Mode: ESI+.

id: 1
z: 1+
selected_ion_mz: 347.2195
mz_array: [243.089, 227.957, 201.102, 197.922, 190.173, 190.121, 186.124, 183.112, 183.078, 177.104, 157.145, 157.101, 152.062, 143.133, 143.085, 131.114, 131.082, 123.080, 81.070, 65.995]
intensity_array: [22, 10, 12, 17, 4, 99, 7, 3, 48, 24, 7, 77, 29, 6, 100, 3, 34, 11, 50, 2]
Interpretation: Tentative composition C21H31O4+. This scan alone may not settle the call. Estimated probability 0.65. Elutes at 176 s.
Structure candidates for C21H30O4 [M+H]+, most likely first: CC(=O)OC1CCC2(C)C(=CC(O)C3C4CCC(=O)C4(C)CCC32)C1: 0.18 | 3beta-Acetoxy-19-hydroxyandrost-5-en-17-one, CC(=O)OC1CCC2(CO)C(=CCC3C4CCC(=O)C4(C)CCC32)C1: 0.05 | CC(=O)OC1C=C2CC(O)CCC2(C)C2CCC3(C)C(=O)CCC3C12: 0.04 | none of these: 0.73
Assigned peaks: m/z 81.070 C6H9+ | m/z 123.080 C8H11O+ | m/z 143.085 C11H11+ | m/z 152.062 C12H8+• | m/z 157.101 C12H13+

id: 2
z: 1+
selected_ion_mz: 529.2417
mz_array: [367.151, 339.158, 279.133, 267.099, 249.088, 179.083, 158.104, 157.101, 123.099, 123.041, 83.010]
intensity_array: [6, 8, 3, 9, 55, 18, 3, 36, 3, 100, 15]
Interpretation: Tentative composition C27H38NaO9+. Estimated probability 0.57. Elutes at 173 s.
Structure candidates for C27H38O9 [M+Na]+, most likely first: CC=C(C)C(=O)OC1C=C(C)C2C3OC(=O)C(C)(O)C3C(OC(=O)C(C)CC)CC(C)(OC(C)=O)C12: 0.21 | none of these: 0.79
Assigned peaks: m/z 83.010 C2H4NaO2+ | m/z 123.041 C5H8NaO2+ | m/z 157.101 C12H13+ | m/z 249.088 C15H14NaO2+ | m/z 367.151 C20H24NaO5+

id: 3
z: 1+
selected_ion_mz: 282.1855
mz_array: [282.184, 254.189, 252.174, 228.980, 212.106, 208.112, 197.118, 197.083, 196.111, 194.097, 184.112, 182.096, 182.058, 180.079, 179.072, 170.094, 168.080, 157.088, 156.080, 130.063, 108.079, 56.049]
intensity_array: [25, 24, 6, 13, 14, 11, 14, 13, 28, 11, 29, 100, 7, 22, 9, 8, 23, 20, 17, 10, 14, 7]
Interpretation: Ion C19H24NO+, likely [M+H]+ of C19H23NO; structure open. Estimated probability 0.81. Elutes at 161 s.
Assigned peaks: m/z 56.049 C3H6N+ | m/z 156.080 C11H10N+ | m/z 157.088 C11H11N+• | m/z 168.080 C12H10N+ | m/z 180.079 C13H10N+ | m/z 182.058 C12H8NO+ | m/z 182.096 C13H12N+ | m/z 184.112 C13H14N+ loss of C6H10O | m/z 194.097 C14H12N+ loss of C5H12O | m/z 196.111 C14H14N+ loss of C5H10O | m/z 197.083 C13H11NO+• | m/z 197.118 C14H15N+• | m/z 208.112 C15H14N+ loss of C4H10O | m/z 212.106 C14H14NO+ loss of C5H10 | m/z 252.174 C18H22N+ loss of CH2O | m/z 254.189 C18H24N+ loss of CO | m/z 282.184 precursor

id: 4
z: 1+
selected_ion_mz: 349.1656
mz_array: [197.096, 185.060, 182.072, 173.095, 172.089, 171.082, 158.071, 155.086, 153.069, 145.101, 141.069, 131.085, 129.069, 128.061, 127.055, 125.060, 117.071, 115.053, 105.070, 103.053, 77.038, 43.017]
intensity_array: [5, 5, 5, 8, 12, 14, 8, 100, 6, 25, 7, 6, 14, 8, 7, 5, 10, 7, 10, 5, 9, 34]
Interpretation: Tentative composition C19H25O6+. This scan alone may not settle the call. Estimated probability 0.90. Elutes at 157 s.
Assigned peaks: m/z 43.017 C2H3O+ | m/z 77.038 C6H5+ | m/z 103.053 C8H7+ | m/z 105.070 C8H9+ | m/z 115.053 C9H7+ | m/z 117.071 C9H9+ | m/z 125.060 C7H9O2+ | m/z 127.055 C10H7+ | m/z 129.069 C10H9+ | m/z 131.085 C10H11+ | m/z 141.069 C11H9+ | m/z 145.101 C11H13+ | m/z 153.069 C12H9+ | m/z 155.086 C12H11+ | m/z 172.089 C12H12O+• | m/z 173.095 C12H13O+ | m/z 185.060 C12H9O2+ | m/z 197.096 C14H13O+

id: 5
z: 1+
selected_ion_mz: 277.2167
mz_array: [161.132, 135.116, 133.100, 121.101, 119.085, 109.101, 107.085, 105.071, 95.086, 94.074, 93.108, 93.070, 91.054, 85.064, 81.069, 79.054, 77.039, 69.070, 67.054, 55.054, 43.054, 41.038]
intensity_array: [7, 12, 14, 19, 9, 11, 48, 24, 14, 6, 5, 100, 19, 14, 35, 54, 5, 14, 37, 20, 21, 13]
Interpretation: A weak lead: FA 18:3;O, C18H30O3, [M+H-H2O]+. Estimated probability 0.69. Elutes at 158 s.
Assigned peaks: m/z 41.038 C3H5+ | m/z 43.054 C3H7+ | m/z 55.054 C4H7+ | m/z 67.054 C5H7+ | m/z 69.070 C5H9+ | m/z 77.039 C6H5+ | m/z 79.054 C6H7+ | m/z 81.069 C6H9+ | m/z 85.064 C5H9O+ | m/z 91.054 C7H7+ | m/z 93.070 C7H9+ | m/z 95.086 C7H11+ | m/z 107.085 C8H11+ | m/z 109.101 C8H13+ | m/z 119.085 C9H11+ | m/z 121.101 C9H13+ | m/z 133.100 C10H13+ | m/z 135.116 C10H15+ | m/z 161.132 C12H17+

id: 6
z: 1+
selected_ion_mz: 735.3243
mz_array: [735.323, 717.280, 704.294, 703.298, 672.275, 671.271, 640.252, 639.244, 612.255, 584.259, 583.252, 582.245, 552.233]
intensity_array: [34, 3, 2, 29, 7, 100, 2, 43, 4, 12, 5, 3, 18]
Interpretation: Tentative composition C38H47N4O11+. This ion alone may not settle the call. Estimated probability 0.62. Elutes at 171 s.
Assigned peaks: m/z 639.244 C35H35N4O8+ loss of C3H12O3 | m/z 671.271 C36H39N4O9+ loss of C2H8O2 | m/z 703.298 C37H43N4O10+ loss of CH4O | m/z 735.323 precursor

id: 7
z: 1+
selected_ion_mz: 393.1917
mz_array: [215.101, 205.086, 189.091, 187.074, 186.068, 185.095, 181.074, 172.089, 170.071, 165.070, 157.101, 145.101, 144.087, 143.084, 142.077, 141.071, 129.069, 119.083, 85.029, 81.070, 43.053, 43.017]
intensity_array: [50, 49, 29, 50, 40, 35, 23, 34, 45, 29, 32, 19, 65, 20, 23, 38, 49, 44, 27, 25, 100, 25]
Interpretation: Tentative composition C21H29O7+. This scan alone may not settle the call. Estimated probability 0.75. Elutes at 168 s.
Assigned peaks: m/z 43.017 C2H3O+ | m/z 43.053 C3H7+ | m/z 81.070 C6H9+ | m/z 85.029 C4H5O2+ | m/z 129.069 C10H9+ | m/z 141.071 C11H9+ | m/z 142.077 C11H10+• | m/z 145.101 C11H13+ | m/z 157.101 C12H13+ | m/z 165.070 C13H9+ | m/z 170.071 C12H10O+• | m/z 172.089 C12H12O+• | m/z 185.095 C13H13O+ | m/z 186.068 C12H10O2+• | m/z 187.074 C12H11O2+ | m/z 189.091 C12H13O2+ | m/z 205.086 C12H13O3+

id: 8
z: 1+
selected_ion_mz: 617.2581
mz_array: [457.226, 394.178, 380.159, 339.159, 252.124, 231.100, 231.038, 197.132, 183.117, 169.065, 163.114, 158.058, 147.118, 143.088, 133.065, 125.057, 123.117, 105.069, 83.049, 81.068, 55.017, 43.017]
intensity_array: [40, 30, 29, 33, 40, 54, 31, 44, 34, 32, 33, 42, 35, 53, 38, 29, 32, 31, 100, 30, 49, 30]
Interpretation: [M+Na]+ of C30H42O12; best candidate, uncertain: CC=C(C)C(=O)OC1C(C)=C2C(C1OC(=O)CCC)C(C)(OC(C)=O)CC(OC(=O)CCC)C1(O)C2OC(=O)C1(C)O. This scan alone may not settle the call. Estimated probability 0.66. Elutes at 179 s.
Structure candidates for C30H42O12 [M+Na]+, most likely first: CC=C(C)C(=O)OC1C(C)=C2C(C1OC(=O)CCC)C(C)(OC(C)=O)CC(OC(=O)CCC)C1(O)C2OC(=O)C1(C)O: 0.66 | none of these: 0.34
Assigned peaks: m/z 55.017 C3H3O+ | m/z 83.049 C5H7O+ | m/z 105.069 C8H9+ | m/z 123.117 C9H15+ | m/z 125.057 C5H10NaO2+ | m/z 133.065 C9H9O+ | m/z 169.065 C12H9O+ | m/z 183.117 C14H15+ | m/z 197.132 C15H17+ | m/z 339.159 C21H23O4+ | m/z 380.159 C21H25NaO5+• | m/z 457.226 C19H37O12+

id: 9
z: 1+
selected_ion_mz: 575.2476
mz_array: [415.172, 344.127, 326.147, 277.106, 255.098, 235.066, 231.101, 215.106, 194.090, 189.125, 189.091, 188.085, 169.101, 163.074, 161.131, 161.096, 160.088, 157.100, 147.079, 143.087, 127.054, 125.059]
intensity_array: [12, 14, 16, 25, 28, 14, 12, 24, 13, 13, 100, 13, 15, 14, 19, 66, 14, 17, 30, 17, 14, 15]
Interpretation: Tentative composition C30H39O11+. Estimated probability 0.55. Elutes at 167 s.
Assigned peaks: m/z 125.059 C7H9O2+ | m/z 127.054 C10H7+ | m/z 157.100 C12H13+ | m/z 160.088 C11H12O+• | m/z 161.096 C11H13O+ | m/z 161.131 C12H17+ | m/z 163.074 C10H11O2+ | m/z 169.101 C13H13+ | m/z 189.091 C12H13O2+ | m/z 215.106 C14H15O2+ | m/z 231.101 C14H15O3+ | m/z 277.106 C15H17O5+ | m/z 344.127 C19H20O6+• | m/z 415.172 C23H27O7+

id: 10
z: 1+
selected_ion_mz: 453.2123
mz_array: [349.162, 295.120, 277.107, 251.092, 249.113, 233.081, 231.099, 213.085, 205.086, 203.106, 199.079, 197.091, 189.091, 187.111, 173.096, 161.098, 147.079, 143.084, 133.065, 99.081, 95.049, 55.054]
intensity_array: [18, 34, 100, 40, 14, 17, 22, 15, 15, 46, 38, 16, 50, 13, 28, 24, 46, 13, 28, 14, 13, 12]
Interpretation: Ion C23H33O9+, likely [M+H]+ of C23H32O9; structure open. Estimated probability 0.87. Elutes at 168 s.
Assigned peaks: m/z 55.054 C4H7+ | m/z 95.049 C6H7O+ | m/z 99.081 C6H11O+ | m/z 133.065 C9H9O+ | m/z 147.079 C10H11O+ | m/z 173.096 C12H13O+ | m/z 187.111 C13H15O+ | m/z 189.091 C12H13O2+ | m/z 203.106 C13H15O2+ | m/z 205.086 C12H13O3+ | m/z 233.081 C13H13O4+ | m/z 249.113 C14H17O4+ | m/z 251.092 C13H15O5+ | m/z 277.107 C15H17O5+ | m/z 349.162 C19H25O6+

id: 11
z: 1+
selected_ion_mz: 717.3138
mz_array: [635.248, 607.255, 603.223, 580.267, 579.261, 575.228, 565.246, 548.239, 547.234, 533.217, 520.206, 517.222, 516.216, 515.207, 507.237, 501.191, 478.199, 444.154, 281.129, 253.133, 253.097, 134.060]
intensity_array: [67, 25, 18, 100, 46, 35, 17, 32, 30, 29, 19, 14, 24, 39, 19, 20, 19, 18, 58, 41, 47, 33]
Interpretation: Tentative composition C38H45N4O10+. This scan alone may not settle the call. Estimated probability 0.73. Elutes at 168 s.
Structure candidates for C38H44N4O10 [M+H]+, most likely first: COC(=O)CCc1c(CC(=O)OC)c2cc3nc(cc4nc(cc5[nH]c(cc1[nH]2)c(CCC(=O)OC)c5CC(=O)OC)C(C)(O)C4(C)O)C(C)=C3C: 0.24 | COC(=O)CCc1c(CC(=O)OC)c2cc3nc(cc4[nH]c(cc5nc(cc1[nH]2)C(O)(CCC(=O)OC)C5(O)CC(=O)OC)c(C)c4C)C(C)=C3C: 0.16 | none of these: 0.60
Assigned peaks: m/z 134.060 C8H8NO+ | m/z 253.097 C15H13N2O2+ | m/z 253.133 C16H17N2O+ | m/z 281.129 C17H17N2O2+ | m/z 444.154 C25H22N3O5+ | m/z 501.191 C30H29O7+ | m/z 515.207 C31H31O7+ | m/z 516.216 C29H30N3O6+ | m/z 517.222 C31H33O7+ | m/z 520.206 C28H30N3O7+ | m/z 533.217 C31H33O8+ | m/z 547.234 C32H35O8+ | m/z 575.228 C33H35O9+ | m/z 635.248 C36H35N4O7+ loss of C2H10O3

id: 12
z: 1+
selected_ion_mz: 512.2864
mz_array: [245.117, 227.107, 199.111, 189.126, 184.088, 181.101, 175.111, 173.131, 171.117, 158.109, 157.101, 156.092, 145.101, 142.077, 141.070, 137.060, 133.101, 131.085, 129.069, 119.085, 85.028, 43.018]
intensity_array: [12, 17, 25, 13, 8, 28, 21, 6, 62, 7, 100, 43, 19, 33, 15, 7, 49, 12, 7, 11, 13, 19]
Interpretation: Ion C26H42NO9+, likely [M+NH4]+ of C26H38O9; structure open. Estimated probability 0.78. Elutes at 165 s.
Assigned peaks: m/z 43.018 C2H3O+ | m/z 85.028 C4H5O2+ | m/z 119.085 C9H11+ | m/z 129.069 C10H9+ | m/z 131.085 C10H11+ | m/z 133.101 C10H13+ | m/z 137.060 C8H9O2+ | m/z 141.070 C11H9+ | m/z 142.077 C11H10+• | m/z 145.101 C11H13+ | m/z 156.092 C12H12+• | m/z 157.101 C12H13+ | m/z 171.117 C13H15+ | m/z 175.111 C12H15O+ | m/z 181.101 C14H13+ | m/z 189.126 C13H17O+ | m/z 199.111 C14H15O+ | m/z 227.107 C15H15O2+ | m/z 245.117 C15H17O3+

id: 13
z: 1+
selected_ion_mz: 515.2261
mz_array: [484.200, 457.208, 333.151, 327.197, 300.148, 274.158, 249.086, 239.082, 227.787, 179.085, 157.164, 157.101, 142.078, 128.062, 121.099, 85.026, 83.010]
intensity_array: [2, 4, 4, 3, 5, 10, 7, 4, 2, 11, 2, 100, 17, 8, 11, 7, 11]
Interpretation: Ion C26H36NaO9+, likely [M+Na]+ of C26H36O9; structure open. This ion alone may not settle the call. Estimated probability 0.73. Elutes at 162 s.
Assigned peaks: m/z 83.010 C2H4NaO2+ | m/z 85.026 C2H6NaO2+ | m/z 142.078 C11H10+• | m/z 157.101 C12H13+ | m/z 179.085 C14H11+ | m/z 274.158 C17H22O3+• | m/z 333.151 C13H26NaO8+

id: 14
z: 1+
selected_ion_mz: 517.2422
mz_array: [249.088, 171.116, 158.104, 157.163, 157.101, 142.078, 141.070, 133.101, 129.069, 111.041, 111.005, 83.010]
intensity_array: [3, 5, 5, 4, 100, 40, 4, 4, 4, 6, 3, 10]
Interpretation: Ion C26H38NaO9+, likely [M+Na]+ of C26H38O9; structure open. Class: Prenol lipids. This ion alone may not settle the call. Estimated probability 0.85. Elutes at 164 s.
Assigned peaks: m/z 83.010 C2H4NaO2+ | m/z 111.041 C4H8NaO2+ | m/z 133.101 C10H13+ | m/z 141.070 C11H9+ | m/z 142.078 C11H10+• | m/z 157.101 C12H13+ | m/z 171.116 C13H15+

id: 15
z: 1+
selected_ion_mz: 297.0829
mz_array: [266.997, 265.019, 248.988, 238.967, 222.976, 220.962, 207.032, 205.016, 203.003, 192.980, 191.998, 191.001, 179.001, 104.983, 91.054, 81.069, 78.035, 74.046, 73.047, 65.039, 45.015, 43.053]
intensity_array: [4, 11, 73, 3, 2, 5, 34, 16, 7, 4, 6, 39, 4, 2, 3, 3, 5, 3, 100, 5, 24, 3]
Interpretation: Likely siloxane background ion. Estimated probability 0.95. Elutes at 159 s.

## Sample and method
Organism: Thapsia garganica
Preparation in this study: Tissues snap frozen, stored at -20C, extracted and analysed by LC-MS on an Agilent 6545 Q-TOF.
Title: Thapsia Chemical Defense
Keywords: Thapsia, Chemical defense, Thapsigargin, Nortrilobolide
